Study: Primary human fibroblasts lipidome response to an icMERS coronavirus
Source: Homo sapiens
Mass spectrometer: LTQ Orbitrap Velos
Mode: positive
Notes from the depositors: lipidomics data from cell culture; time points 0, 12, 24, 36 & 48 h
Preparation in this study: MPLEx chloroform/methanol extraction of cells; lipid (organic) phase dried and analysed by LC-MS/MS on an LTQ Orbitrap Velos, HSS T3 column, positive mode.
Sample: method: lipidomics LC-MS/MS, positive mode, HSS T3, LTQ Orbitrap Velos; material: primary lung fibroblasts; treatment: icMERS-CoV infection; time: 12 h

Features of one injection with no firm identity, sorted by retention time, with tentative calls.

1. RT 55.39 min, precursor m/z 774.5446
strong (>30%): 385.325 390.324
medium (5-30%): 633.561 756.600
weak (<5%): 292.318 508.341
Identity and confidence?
Ion formula C45H77NO7P+; adduct and structure open. Likely class: Glycerophospholipids. A better scan would help confirm this.
Peaks:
633.561 C44H73O2+

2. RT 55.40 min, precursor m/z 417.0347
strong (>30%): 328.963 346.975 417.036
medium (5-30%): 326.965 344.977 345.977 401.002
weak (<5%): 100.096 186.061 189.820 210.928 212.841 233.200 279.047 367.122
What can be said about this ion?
Likely inorganic or metal-containing ion.

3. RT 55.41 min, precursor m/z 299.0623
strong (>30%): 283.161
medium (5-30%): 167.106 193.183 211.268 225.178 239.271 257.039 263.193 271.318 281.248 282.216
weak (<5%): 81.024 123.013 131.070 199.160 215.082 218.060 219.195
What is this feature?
Tentative composition C12H16N2O3PS+. A better scan would help confirm this. Some main peaks are unassigned, so the spectrum may be mixed.

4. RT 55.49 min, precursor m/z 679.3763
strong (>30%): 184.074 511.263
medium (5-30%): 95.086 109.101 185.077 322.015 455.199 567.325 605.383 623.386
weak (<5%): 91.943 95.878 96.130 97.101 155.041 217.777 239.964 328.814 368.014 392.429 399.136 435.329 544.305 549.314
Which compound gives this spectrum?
By mass alone: 109.101 C8H13+, 95.086 C7H11+. No confident formula. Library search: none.

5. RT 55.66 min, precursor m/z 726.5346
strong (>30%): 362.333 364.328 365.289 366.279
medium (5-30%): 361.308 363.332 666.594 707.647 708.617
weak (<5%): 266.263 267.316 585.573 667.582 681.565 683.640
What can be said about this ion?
Tentative composition C41H75NO7P+. The selected precursor is its M+2 isotope peak.

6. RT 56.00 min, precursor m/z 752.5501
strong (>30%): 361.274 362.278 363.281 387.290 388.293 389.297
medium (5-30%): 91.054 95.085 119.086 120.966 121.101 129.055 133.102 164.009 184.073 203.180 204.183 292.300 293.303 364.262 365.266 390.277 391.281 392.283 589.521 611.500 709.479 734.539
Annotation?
Tentative composition C43H77NO7P+. Likely class: Glycerophospholipids. The selected precursor is its M+2 isotope peak.

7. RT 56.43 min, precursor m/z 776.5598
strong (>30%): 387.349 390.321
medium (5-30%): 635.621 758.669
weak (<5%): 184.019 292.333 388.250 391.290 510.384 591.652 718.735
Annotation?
Ion formula C45H79NO7P+; adduct and structure open. A better scan would help confirm this.

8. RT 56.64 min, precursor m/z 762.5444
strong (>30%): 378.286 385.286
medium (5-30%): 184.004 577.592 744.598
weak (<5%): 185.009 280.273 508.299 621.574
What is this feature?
Tentative composition C44H77NO7P+.

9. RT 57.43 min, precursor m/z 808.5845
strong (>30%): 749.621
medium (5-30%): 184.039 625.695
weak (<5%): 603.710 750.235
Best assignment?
Ion formula C44H84NNaO8P+; adduct and structure open. A better scan would help confirm this.

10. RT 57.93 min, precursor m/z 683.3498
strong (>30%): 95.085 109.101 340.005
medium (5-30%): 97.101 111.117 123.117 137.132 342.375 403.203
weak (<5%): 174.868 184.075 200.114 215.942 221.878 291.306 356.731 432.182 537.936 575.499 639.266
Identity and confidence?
By mass alone: 137.132 C10H17+, 123.117 C9H15+, 111.117 C8H15+, 109.101 C8H13+, 97.101 C7H13+, 95.085 C7H11+. No confident formula. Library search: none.

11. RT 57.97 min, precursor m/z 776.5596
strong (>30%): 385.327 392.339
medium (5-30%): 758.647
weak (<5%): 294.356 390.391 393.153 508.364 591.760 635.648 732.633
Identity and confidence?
Ion formula C45H79NO7P+; adduct and structure open. A better scan would help confirm this.

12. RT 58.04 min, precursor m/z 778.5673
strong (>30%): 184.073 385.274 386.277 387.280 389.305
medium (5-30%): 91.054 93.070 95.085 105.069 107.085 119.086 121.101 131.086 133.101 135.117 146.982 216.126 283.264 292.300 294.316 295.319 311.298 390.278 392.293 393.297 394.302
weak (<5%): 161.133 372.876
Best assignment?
By mass alone: 135.117 C10H15+, 133.101 C10H13+, 121.101 C9H13+, 119.086 C9H11+, 107.085 C8H11+, 105.069 C8H9+, 95.085 C7H11+, 93.070 C7H9+, 91.054 C7H7+. No confident formula. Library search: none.

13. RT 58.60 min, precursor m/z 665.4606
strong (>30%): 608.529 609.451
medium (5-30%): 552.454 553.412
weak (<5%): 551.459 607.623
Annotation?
Tentative composition C42H64O4P+. The selected precursor is its M+2 isotope peak.

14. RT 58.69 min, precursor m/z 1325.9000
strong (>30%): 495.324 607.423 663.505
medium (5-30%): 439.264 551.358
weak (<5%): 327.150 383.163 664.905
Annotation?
Tentative composition C84H127O8P2+. This ion alone may not settle the call. Some main peaks are unassigned, so the spectrum may be mixed.

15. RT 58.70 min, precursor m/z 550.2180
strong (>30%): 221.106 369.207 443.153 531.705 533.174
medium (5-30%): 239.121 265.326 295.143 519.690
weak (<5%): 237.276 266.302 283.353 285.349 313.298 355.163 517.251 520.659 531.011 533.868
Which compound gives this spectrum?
Likely siloxane background ion. A better scan would help confirm this.

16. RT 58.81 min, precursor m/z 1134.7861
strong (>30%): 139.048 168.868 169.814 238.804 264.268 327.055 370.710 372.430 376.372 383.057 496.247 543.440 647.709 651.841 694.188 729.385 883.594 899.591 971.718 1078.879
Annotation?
Tentative composition C60H112NO18+. A better scan would help confirm this.

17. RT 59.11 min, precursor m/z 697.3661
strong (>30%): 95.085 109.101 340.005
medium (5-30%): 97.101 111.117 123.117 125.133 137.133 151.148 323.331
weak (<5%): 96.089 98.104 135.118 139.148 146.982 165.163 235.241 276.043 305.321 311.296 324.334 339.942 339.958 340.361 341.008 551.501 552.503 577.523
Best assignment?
By mass alone: 151.148 C11H19+, 137.133 C10H17+, 125.133 C9H17+, 123.117 C9H15+, 111.117 C8H15+, 109.101 C8H13+, 97.101 C7H13+, 95.085 C7H11+. No confident formula. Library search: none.

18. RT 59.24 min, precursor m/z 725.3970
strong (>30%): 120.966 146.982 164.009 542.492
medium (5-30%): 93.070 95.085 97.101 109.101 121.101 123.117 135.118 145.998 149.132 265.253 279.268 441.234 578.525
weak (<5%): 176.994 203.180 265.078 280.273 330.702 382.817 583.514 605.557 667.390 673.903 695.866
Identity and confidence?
By mass alone: 149.132 C11H17+, 135.118 C10H15+, 123.117 C9H15+, 121.101 C9H13+, 109.101 C8H13+, 97.101 C7H13+, 95.085 C7H11+, 93.070 C7H9+. No confident formula. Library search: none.

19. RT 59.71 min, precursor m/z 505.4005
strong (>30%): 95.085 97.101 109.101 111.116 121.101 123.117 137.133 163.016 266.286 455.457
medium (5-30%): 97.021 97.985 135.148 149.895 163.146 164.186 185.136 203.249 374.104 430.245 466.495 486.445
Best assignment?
Tentative composition C30H53N2O4+.
Peaks:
95.085 C7H11+
97.101 C7H13+
109.101 C8H13+
111.116 C8H15+
121.101 C9H13+
123.117 C9H15+
137.133 C10H17+
